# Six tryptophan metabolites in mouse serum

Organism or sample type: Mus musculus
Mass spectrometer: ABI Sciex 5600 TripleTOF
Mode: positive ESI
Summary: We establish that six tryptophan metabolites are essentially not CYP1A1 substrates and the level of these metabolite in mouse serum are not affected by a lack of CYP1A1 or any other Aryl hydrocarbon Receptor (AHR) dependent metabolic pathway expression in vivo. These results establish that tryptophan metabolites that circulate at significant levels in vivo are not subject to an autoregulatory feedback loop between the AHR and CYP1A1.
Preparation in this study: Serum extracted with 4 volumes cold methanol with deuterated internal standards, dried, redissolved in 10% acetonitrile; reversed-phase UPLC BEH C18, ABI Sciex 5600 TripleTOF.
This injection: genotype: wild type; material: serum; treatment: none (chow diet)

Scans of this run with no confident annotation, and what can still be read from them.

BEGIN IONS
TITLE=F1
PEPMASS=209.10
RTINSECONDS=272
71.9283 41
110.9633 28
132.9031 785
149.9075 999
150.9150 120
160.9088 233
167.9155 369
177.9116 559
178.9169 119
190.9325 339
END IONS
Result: Likely inorganic or metal-containing ion.

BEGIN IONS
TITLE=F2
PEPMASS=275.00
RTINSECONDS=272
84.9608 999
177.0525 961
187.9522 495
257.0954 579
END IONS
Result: Likely inorganic or metal-containing ion. This scan alone may not settle the call. The spectrum may be mixed.

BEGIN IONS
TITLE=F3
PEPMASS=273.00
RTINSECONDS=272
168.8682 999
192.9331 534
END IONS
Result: Likely inorganic or metal-containing ion.
